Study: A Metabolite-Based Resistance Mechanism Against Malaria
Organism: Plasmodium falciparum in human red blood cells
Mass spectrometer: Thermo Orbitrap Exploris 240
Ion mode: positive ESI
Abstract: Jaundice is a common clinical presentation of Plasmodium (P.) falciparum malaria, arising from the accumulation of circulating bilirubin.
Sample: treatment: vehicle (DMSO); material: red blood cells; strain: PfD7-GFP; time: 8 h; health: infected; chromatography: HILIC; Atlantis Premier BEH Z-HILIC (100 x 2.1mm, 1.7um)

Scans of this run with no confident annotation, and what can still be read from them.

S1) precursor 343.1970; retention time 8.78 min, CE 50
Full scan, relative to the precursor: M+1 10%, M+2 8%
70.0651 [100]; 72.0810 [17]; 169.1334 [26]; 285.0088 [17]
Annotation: Best ion formula, uncertain: C15H27N4O5+. Confidence 0.52.
Annotated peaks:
  169.1334 C9H17N2O+
  72.0810 C4H10N+
  70.0651 C4H8N+
Candidates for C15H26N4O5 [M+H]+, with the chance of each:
  0.26 CC(NC(=O)C(N)C(C)C)C(=O)N1CCCC1C(=O)NCC(=O)O
  0.74 not listed

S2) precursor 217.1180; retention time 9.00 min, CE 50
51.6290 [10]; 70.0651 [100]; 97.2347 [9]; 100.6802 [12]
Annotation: Composition C9H17N2O4+; not identified further. Class: Carboxylic acids and derivatives. A better scan would help confirm this. Confidence 0.98.
Annotated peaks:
  70.0651 C4H8N+
Candidates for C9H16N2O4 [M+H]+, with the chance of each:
  0.31 2,5-Bis(acetylamino)pentanoic acid, CC(=O)NCCCC(NC(C)=O)C(=O)O
  0.69 not listed

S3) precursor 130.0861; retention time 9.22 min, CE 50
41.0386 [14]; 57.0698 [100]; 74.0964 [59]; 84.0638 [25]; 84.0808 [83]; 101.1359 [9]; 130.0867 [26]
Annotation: Ion C6H12NO2+, likely [M+H]+ of C6H11NO2; structure open. Confidence 0.88. The spectrum may be mixed.
Annotated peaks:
  130.0867 C6H12NO2+ precursor
  84.0808 C5H10N+ (CH2O2 lost)
  74.0964 C4H12N+ (C2O2 lost)
  57.0698 C4H9+ (C2H3NO2 lost)
  41.0386 C3H5+ (C3H7NO2 lost)
Candidates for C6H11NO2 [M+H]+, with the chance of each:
  0.20 Pipecolic acid, O=C(O)C1CCCCN1
  0.04 cycloleucine, NC1(C(=O)O)CCCC1
  0.04 2-imino-3-methylpentanoic acid, CCC(C)C(=N)C(=O)O
  0.03 N-(2-methylpropyl)-2-oxoacetamide, CC(C)CNC(=O)C=O
  0.69 not listed

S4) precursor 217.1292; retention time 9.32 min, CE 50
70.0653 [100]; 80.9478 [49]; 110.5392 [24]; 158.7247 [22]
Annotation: Best ion formula, uncertain: C8H17N4O3+. Class: Carboxylic acids and derivatives. Confidence 0.83. The spectrum may be mixed.
Annotated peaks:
  70.0653 C4H8N+

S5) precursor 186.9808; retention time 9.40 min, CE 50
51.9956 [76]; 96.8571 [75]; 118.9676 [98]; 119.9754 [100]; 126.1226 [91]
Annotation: Reads as inorganic or metal-containing ion. Confidence 0.65.

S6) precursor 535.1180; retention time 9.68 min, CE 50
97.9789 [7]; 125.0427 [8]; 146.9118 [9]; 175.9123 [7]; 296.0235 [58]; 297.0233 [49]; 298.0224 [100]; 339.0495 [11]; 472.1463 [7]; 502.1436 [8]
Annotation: Formula: undetermined. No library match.

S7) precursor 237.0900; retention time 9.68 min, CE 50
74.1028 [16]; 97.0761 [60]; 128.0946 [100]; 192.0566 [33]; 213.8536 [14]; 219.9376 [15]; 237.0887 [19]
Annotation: Low-mass fragments fit 97.0761 C5H9N2+. Formula candidates: C8H17N2O4S+ 0.32. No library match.

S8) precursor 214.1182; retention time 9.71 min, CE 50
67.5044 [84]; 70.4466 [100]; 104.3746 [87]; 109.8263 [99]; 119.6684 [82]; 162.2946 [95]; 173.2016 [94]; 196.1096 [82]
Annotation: Composition C9H16N3O3+; not identified further. A better scan would help confirm this. Some main peaks are unassigned, so the spectrum may be mixed.

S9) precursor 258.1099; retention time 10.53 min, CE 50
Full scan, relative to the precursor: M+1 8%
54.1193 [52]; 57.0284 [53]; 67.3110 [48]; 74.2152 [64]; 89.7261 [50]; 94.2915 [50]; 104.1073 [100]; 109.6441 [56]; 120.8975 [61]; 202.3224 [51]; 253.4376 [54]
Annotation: Best ion formula, uncertain: C8H21NO6P+. Some main peaks are unassigned, so the spectrum may be mixed.

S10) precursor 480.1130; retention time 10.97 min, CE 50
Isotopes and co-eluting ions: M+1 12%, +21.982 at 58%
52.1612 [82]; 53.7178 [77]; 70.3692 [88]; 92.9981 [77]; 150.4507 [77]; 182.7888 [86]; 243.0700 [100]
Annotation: Best ion formula, uncertain: C21H22NO12+. Some main peaks are unassigned, so the spectrum may be mixed.

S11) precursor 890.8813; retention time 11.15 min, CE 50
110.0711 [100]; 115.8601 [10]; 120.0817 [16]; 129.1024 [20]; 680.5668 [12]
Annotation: Low-mass fragments fit 129.1024 C6H13N2O+, 110.0711 C5H8N3+. Possible markers: 110.0711 (histidine immonium). Formula: undetermined. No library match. The spectrum may be mixed.

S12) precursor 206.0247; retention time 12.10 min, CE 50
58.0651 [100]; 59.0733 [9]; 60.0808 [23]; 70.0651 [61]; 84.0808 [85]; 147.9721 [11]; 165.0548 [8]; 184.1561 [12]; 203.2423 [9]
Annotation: Low-mass fragments fit 70.0651 C4H8N+, 58.0651 C3H8N+. Possible markers: 70.0651 (proline immonium). Formula candidates: C7H10Cl2N3+ 0.19. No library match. The spectrum may be mixed.

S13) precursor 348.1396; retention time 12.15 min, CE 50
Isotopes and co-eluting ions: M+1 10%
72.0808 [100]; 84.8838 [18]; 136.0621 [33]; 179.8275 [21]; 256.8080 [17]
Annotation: Low-mass fragments fit 136.0621 C5H6N5+, 72.0808 C4H10N+. Possible markers: 136.0621 (protonated adenine). Formula: undetermined. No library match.

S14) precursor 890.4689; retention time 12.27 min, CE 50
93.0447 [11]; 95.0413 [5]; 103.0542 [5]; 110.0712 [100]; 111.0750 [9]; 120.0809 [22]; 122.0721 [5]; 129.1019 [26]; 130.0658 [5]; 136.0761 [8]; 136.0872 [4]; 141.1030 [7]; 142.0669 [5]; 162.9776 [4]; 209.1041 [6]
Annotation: Low-mass fragments fit 136.0761 C8H10NO+, 129.1019 C6H13N2O+, 120.0809 C8H10N+, 110.0712 C5H8N3+, 103.0542 C8H7+, 93.0447 C5H5N2+. Possible markers: 120.0809 (phenylalanine immonium), 110.0712 (histidine immonium). Formula: undetermined. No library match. The spectrum may be mixed.

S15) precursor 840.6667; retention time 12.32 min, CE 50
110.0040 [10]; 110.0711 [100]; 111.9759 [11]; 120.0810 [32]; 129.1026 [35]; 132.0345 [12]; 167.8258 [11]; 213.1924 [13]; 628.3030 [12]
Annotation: Low-mass fragments fit 129.1026 C6H13N2O+, 120.0810 C8H10N+, 110.0711 C5H8N3+. Possible markers: 120.0810 (phenylalanine immonium), 110.0711 (histidine immonium). Formula: undetermined. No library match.

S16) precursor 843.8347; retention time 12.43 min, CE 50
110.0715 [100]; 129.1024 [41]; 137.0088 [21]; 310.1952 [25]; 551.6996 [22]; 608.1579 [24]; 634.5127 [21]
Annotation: Low-mass fragments fit 129.1024 C6H13N2O+, 110.0715 C5H8N3+. Possible markers: 110.0715 (histidine immonium). Formula: undetermined. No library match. The spectrum may be mixed.

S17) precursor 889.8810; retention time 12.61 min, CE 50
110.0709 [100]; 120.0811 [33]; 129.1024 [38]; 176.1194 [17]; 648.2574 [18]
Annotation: Low-mass fragments fit 129.1024 C6H13N2O+, 120.0811 C8H10N+, 110.0709 C5H8N3+. Possible markers: 120.0811 (phenylalanine immonium), 110.0709 (histidine immonium). Formula: undetermined. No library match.

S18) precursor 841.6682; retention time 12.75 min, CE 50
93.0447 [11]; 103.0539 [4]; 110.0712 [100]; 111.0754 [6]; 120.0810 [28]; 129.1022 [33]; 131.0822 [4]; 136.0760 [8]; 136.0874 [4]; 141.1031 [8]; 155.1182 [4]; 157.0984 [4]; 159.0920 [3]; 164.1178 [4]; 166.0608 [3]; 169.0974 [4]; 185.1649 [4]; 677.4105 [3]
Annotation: Low-mass fragments fit 136.0760 C8H10NO+, 129.1022 C6H13N2O+, 120.0810 C8H10N+, 110.0712 C5H8N3+, 93.0447 C5H5N2+. Possible markers: 120.0810 (phenylalanine immonium), 110.0712 (histidine immonium). Formula: undetermined. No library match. The spectrum may be mixed.

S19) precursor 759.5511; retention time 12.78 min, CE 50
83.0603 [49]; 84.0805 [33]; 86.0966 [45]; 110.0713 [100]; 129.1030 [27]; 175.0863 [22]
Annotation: Low-mass fragments fit 110.0713 C5H8N3+, 86.0966 C5H12N+, 84.0805 C5H10N+, 83.0603 C4H7N2+. Possible markers: 110.0713 (histidine immonium), 86.0966 (leucine or isoleucine immonium), 84.0805 (lysine or pipecolate immonium). Formula: undetermined. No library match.

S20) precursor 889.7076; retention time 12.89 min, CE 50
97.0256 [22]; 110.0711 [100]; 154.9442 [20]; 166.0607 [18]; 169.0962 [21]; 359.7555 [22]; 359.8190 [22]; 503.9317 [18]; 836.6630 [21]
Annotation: Low-mass fragments fit 166.0607 C7H8N3O2+, 110.0711 C5H8N3+. Possible markers: 110.0711 (histidine immonium). Formula: undetermined. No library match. The spectrum may be mixed.

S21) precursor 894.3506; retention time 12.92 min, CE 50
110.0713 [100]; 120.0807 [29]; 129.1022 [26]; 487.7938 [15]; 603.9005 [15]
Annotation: Low-mass fragments fit 129.1022 C6H13N2O+, 120.0807 C8H10N+, 110.0713 C5H8N3+. Possible markers: 120.0807 (phenylalanine immonium), 110.0713 (histidine immonium). Formula: undetermined. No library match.

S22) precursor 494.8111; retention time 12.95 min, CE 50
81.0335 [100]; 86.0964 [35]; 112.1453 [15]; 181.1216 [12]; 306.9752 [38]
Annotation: Low-mass fragments fit 86.0964 C5H12N+, 81.0335 C5H5O+. Possible markers: 86.0964 (leucine or isoleucine immonium). Formula: undetermined. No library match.

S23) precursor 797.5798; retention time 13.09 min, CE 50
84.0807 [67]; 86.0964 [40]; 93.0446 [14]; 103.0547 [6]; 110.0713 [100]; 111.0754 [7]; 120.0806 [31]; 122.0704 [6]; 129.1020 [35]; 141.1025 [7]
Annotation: Low-mass fragments fit 141.1025 C7H13N2O+, 129.1020 C6H13N2O+, 120.0806 C8H10N+, 110.0713 C5H8N3+, 103.0547 C8H7+, 93.0446 C5H5N2+, 86.0964 C5H12N+, 84.0807 C5H10N+. Possible markers: 120.0806 (phenylalanine immonium), 110.0713 (histidine immonium), 86.0964 (leucine or isoleucine immonium). Formula: undetermined. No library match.

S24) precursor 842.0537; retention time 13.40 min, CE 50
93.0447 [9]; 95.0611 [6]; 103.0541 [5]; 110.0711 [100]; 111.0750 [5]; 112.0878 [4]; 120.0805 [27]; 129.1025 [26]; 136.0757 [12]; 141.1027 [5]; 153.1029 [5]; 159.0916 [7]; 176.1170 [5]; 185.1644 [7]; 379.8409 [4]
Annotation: Low-mass fragments fit 159.0916 C10H11N2+, 136.0757 C8H10NO+, 129.1025 C6H13N2O+, 120.0805 C8H10N+, 110.0711 C5H8N3+, 93.0447 C5H5N2+. Possible markers: 120.0805 (phenylalanine immonium), 110.0711 (histidine immonium). Formula: undetermined. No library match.

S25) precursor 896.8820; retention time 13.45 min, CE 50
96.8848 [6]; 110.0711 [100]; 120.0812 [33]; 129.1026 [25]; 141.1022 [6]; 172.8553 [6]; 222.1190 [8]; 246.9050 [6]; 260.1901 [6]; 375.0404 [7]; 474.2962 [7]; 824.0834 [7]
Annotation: Low-mass fragments fit 141.1022 C7H13N2O+, 129.1026 C6H13N2O+, 120.0812 C8H10N+, 110.0711 C5H8N3+. Possible markers: 120.0812 (phenylalanine immonium), 110.0711 (histidine immonium). Formula: undetermined. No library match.
